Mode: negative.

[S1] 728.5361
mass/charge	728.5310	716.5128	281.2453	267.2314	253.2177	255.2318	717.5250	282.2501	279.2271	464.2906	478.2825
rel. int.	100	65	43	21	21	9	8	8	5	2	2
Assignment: Tentative composition C41H77NO7P-. The selected precursor is its M+2 isotope peak. Estimated probability 0.51. Elutes at 147 s.

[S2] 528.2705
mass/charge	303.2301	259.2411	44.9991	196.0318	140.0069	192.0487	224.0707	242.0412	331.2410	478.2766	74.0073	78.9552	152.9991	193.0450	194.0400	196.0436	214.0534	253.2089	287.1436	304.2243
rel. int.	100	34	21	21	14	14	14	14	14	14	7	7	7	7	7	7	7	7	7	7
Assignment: C24H44NNaO8P-; most likely C24H46NO8P as [M+Na-2H]-. No structure assigned. Likely class: Glycerophospholipids. This ion alone may not settle the call. Estimated probability 0.88. Elutes at 147 s.
Peak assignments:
  287.1436 C21H19O-
  224.0707 C14H10NO2-
  44.9991 CHO2-

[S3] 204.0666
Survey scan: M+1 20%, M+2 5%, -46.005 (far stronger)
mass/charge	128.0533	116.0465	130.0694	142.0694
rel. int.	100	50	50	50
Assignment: Composition C11H10NO3-; not identified further. A better scan would help confirm this. Some main peaks are unassigned, so the spectrum may be mixed. Elutes at 148 s.

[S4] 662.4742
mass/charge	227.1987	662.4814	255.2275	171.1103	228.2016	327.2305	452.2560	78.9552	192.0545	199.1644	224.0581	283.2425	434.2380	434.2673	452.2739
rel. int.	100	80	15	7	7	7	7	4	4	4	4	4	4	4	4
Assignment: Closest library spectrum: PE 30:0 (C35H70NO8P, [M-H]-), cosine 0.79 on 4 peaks; too weak to name it. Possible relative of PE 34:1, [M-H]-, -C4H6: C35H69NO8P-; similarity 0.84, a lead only. Formula: undetermined. Elutes at 148 s.

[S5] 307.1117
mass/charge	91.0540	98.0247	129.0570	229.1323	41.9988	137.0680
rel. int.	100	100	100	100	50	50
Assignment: [M-H]- of C15H20N2O3S; best candidate, uncertain: benzylpenilloic acid, CC1(C)SC(CNC(=O)Cc2ccccc2)NC1C(=O)O. Estimated probability 0.70. Elutes at 149 s.
Peak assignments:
  229.1323 C14H17N2O- loss of CH2O2S
  98.0247 C4H4NO2-
  91.0540 C7H7-
  41.9988 CNO-
Candidates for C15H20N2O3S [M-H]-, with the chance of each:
  benzylpenilloic acid, CC1(C)SC(CNC(=O)Cc2ccccc2)NC1C(=O)O: 70%
  not listed: 30%

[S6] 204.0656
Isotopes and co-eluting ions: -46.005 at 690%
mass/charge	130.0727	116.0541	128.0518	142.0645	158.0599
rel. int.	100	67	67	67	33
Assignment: Composition C11H10NO3-; not identified further. A better scan would help confirm this. Some main peaks are unassigned, so the spectrum may be mixed. Elutes at 150 s.

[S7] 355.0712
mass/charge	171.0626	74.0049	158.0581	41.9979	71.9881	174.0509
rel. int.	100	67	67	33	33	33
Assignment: Tentative composition C16H16N2NaO4S-. This ion alone may not settle the call. Elutes at 150 s.

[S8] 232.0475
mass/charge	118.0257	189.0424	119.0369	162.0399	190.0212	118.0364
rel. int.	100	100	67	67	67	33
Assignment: Tentative composition C9H6N5O3-. A better scan would help confirm this. Elutes at 151 s.

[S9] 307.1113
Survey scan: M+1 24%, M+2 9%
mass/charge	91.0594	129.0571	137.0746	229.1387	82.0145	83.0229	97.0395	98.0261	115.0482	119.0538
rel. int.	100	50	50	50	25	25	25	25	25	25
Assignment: [M-H]- of C15H20N2O3S; best candidate, uncertain: benzylpenilloic acid, CC1(C)SC(CNC(=O)Cc2ccccc2)NC1C(=O)O. Estimated probability 0.59. Elutes at 151 s.
Peak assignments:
  137.0746 C4H13N2OS- loss of C11H6O2
  119.0538 C5H11OS- loss of C10H8N2O2
  97.0395 C4H5N2O-
  91.0594 C4H11S-
Candidates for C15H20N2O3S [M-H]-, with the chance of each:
  benzylpenilloic acid, CC1(C)SC(CNC(=O)Cc2ccccc2)NC1C(=O)O: 59%
  CC1(C)CNC(C(NC(=O)Cc2ccccc2)C(=O)O)S1: 3%
  not listed: 38%

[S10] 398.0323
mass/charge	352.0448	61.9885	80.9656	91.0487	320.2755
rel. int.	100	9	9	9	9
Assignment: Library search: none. Candidate ion formulas, none certain: C19H12NO7S- 0.19. Elutes at 151 s.

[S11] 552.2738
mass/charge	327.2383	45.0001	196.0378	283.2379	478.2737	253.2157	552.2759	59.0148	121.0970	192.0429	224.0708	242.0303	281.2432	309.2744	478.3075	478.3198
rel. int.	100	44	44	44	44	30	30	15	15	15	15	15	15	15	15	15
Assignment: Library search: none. Formula: undetermined. Neutral losses: C2H2O3 to 478.2737. Fragments with one fitting formula: 121.0970 C4H13N2O2-, 59.0148 C2H3O2-. Elutes at 151 s.

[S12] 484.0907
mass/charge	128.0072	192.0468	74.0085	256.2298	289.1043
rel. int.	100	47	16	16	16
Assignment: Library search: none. Candidate ion formulas, none certain: C29H17ClF2NO2- 0.18. The spectrum may be mixed. Elutes at 151 s.

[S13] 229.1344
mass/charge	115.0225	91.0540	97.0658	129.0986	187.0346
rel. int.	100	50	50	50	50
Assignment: Tentative composition C14H17N2O-. Possibly formed in the source. Some main peaks are unassigned, so the spectrum may be mixed. Elutes at 152 s.

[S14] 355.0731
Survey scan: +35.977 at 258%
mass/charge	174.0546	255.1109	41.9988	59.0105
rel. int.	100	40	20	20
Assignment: [M+Na-2H]- of C16H18N2O4S; probably Penicillin G, CC1(C)SC2C(NC(=O)Cc3ccccc3)C(=O)N2C1C(=O)O or a near isomer. This ion alone may not settle the call. Estimated probability 0.84. Elutes at 152 s.
Peak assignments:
  41.9988 CNO-

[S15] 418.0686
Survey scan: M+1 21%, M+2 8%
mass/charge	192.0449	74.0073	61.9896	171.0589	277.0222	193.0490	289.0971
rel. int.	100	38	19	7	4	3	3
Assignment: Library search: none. Candidate ion formulas, none certain: C16H15F3N3O5S- 0.36. Elutes at 152 s.

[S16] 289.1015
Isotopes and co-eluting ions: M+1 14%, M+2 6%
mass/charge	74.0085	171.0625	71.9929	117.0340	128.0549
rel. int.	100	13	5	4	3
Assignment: Composition C15H17N2O2S-; not identified further. A better scan would help confirm this. Some main peaks are unassigned, so the spectrum may be mixed. Elutes at 153 s.

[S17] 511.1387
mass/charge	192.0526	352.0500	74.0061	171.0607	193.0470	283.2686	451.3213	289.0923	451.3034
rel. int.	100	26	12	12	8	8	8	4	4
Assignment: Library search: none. Candidate ion formulas, none certain: C22H27N2O10S- 0.12. Elutes at 153 s.

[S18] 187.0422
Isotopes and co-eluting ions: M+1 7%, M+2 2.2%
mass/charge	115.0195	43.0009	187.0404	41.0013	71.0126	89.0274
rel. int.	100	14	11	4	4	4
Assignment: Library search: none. Candidate ion formulas, none certain: C8H11O3S- 0.69. If right, neutral C8H12O3S, [M-H]-. Elutes at 154 s.

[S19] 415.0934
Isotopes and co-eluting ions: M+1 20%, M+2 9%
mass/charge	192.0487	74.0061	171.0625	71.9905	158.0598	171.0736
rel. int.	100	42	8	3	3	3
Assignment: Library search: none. Candidate ion formulas, none certain: C15H19N4O8S- 0.31. Elutes at 154 s.

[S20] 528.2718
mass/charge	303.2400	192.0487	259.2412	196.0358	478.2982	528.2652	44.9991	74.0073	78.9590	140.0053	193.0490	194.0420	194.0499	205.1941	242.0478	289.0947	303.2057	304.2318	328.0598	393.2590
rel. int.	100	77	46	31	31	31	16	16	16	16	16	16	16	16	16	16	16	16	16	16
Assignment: C24H44NNaO8P-; most likely C24H46NO8P as [M+Na-2H]-. No structure assigned. This ion alone may not settle the call. Estimated probability 0.88. Elutes at 154 s.
Peak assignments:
  528.2652 C24H44NNaO8P- (precursor)
  393.2590 C21H38NaO5- loss of C3H6NO3P
  194.0420 C7H9NNaO4-
  78.9590 O3P-
  44.9991 CHO2-

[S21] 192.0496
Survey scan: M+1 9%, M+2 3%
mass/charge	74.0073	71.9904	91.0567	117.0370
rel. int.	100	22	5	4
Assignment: C10H10NOS-; most likely C10H11NOS as [M-H]-. No structure assigned. Likely class: Benzene and substituted derivatives. A better scan would help confirm this. Estimated probability 0.90. Elutes at 154 s.
Peak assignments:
  74.0073 C2H4NS- loss of C8H6O
  71.9904 C2H2NS- loss of C8H8O
Candidates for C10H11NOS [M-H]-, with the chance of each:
  N-ethanethioyl-2-phenylacetamide, CC(=S)NC(=O)Cc1ccccc1: 18%
  O=C(Cc1ccccc1)NC=CS (in silico): 9%
  not listed: 73%

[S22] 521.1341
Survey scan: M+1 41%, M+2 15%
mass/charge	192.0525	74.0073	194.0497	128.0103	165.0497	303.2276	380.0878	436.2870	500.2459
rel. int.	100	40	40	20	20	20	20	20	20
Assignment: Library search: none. Candidate ion formulas, none certain: C22H25N4O9S- 0.13. Elutes at 155 s.

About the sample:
Species: Homo sapiens
Acquired on: ABI Sciex 6600 TripleTOF
Preparation in this study: Cells washed with PBS, extracted with cold methanol/acetonitrile (1:1), dried, redissolved in acetonitrile/water; HILIC (BEH Amide) with ammonium acetate/hydroxide and acetonitrile gradient; AB Sciex 6600 TripleTOF, positive and negative modes.
Genotype: circLARP2 knockout
Material: Cultured cells
Strain: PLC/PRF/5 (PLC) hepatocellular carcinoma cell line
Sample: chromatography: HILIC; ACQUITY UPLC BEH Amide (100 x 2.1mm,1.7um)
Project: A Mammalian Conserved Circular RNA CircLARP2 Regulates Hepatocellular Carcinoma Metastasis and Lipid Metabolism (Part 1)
